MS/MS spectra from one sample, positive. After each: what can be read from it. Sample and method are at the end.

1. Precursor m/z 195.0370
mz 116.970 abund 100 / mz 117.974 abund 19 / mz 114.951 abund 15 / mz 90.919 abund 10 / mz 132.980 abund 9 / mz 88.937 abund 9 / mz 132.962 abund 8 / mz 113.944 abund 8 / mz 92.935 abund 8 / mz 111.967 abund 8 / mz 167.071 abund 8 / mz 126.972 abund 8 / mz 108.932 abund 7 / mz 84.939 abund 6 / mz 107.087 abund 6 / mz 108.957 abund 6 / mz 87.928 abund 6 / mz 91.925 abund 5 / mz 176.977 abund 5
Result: Likely inorganic or metal-containing ion. A better scan would help confirm this. It comes off at 3205 s.

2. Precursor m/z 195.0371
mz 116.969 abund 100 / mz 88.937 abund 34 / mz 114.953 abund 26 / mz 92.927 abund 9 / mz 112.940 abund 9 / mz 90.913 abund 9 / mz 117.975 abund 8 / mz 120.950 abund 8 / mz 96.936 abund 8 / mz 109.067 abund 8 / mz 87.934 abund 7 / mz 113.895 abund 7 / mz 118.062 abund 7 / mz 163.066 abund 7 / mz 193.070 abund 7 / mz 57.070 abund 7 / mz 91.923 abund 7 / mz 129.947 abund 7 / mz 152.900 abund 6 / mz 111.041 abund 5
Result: Likely inorganic or metal-containing ion. It comes off at 3185 s.

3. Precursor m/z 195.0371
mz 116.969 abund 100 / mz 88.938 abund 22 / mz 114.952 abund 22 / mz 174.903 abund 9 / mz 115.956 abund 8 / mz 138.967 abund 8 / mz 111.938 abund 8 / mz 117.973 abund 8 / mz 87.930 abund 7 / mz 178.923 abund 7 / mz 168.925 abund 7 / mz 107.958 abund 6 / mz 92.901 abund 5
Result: Likely inorganic or metal-containing ion. It comes off at 3204 s.

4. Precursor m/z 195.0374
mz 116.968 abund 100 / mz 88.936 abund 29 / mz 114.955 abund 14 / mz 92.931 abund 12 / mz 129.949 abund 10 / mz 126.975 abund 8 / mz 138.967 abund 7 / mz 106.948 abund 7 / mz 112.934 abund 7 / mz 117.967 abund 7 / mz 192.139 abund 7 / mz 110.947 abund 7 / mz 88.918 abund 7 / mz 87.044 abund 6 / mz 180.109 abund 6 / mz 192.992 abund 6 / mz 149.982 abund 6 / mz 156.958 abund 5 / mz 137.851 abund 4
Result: Likely inorganic or metal-containing ion. It comes off at 3191 s.

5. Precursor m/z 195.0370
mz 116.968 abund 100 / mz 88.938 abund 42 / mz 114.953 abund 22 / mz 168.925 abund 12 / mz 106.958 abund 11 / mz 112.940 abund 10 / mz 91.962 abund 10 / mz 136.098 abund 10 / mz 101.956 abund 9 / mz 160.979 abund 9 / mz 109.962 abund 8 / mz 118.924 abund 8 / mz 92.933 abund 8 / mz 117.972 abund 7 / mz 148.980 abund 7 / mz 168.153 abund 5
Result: Likely inorganic or metal-containing ion. It comes off at 3192 s.

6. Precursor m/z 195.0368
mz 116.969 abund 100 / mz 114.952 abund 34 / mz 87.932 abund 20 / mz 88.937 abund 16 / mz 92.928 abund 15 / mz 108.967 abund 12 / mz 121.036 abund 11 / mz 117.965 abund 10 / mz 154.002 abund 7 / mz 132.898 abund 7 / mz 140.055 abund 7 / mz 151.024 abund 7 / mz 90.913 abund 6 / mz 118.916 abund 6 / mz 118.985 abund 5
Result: Likely inorganic or metal-containing ion. It comes off at 3194 s.

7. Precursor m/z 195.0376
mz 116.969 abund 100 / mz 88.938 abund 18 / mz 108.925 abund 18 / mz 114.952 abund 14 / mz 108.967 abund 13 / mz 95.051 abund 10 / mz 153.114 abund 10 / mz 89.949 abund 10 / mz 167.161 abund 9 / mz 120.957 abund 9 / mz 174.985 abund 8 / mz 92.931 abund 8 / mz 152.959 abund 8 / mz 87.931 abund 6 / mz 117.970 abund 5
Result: Likely inorganic or metal-containing ion. It comes off at 3217 s.

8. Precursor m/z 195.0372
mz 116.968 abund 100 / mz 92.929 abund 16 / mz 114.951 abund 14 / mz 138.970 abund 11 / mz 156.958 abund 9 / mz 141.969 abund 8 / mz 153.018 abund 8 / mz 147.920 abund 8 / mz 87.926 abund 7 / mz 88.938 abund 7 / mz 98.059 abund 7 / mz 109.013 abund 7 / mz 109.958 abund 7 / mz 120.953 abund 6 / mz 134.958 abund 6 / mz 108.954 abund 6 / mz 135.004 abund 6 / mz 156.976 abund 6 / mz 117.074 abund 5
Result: Likely inorganic or metal-containing ion. It comes off at 3227 s.

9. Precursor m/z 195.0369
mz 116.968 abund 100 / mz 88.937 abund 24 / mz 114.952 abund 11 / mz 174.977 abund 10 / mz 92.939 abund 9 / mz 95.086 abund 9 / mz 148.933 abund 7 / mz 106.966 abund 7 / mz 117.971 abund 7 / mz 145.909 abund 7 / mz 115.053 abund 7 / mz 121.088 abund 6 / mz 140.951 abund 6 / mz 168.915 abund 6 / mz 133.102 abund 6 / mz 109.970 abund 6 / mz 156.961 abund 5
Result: Likely inorganic or metal-containing ion. It comes off at 3267 s.

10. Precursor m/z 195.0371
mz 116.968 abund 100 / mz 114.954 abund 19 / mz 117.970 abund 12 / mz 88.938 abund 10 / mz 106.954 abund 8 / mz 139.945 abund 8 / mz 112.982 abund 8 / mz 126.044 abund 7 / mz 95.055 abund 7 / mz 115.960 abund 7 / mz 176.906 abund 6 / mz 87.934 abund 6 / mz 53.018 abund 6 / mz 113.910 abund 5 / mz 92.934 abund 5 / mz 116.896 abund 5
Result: Likely inorganic or metal-containing ion. It comes off at 3167 s.

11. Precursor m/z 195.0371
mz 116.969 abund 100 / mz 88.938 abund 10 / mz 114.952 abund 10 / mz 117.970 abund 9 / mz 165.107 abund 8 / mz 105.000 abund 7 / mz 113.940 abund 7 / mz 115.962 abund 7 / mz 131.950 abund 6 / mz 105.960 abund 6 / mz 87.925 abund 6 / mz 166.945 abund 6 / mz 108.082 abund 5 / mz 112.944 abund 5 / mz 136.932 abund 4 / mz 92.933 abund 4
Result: Likely inorganic or metal-containing ion. It comes off at 3200 s.

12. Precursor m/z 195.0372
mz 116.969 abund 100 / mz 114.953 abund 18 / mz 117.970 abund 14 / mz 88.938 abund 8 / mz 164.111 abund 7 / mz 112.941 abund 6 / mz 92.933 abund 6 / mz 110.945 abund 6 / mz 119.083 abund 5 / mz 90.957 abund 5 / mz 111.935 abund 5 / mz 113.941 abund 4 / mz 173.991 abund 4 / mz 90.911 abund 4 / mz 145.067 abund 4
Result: Likely inorganic or metal-containing ion. It comes off at 3161 s.

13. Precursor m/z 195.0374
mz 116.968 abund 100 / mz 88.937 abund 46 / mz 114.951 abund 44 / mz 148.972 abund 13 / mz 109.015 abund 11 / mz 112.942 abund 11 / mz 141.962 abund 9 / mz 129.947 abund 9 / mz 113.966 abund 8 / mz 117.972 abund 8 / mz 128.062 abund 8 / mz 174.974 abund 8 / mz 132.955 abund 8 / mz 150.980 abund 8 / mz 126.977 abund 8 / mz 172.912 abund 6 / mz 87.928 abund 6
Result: Likely inorganic or metal-containing ion. It comes off at 3175 s.

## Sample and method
Source: Pseudomonas aeruginosa
Instrument: maXis
Preparation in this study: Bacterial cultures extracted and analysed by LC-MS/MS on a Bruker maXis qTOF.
This injection: genotype: phzF2 transposon insertion mutant; strain: PAO1 phzF2 transposon mutant
Data set: Paeruginosa PAO1 - PhzF2 metabolomics
